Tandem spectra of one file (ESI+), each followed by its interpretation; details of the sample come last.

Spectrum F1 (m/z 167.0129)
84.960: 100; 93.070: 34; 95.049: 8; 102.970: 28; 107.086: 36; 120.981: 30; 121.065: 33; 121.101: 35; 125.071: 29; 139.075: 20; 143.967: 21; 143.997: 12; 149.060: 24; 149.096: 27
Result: Likely inorganic or metal-containing ion. A better scan would help confirm this. Confidence 0.78. Retention 900 s.

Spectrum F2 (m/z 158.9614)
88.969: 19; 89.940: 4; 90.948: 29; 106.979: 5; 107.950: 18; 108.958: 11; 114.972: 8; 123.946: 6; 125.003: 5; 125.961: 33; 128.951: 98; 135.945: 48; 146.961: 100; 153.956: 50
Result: Likely inorganic or metal-containing ion. Confidence 0.80. Retention 895 s.

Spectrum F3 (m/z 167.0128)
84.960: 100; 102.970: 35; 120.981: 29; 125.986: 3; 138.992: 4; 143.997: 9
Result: Likely inorganic or metal-containing ion. Confidence 0.80. Retention 895 s.

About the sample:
Source given for the study: environmental samples
Instrument: Q Exactive
Method: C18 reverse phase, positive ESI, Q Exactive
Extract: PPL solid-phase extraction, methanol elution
Latitude and longitude as deposited: 34.85 N, 121.51 W
Material: seawater dissolved organic matter
Project: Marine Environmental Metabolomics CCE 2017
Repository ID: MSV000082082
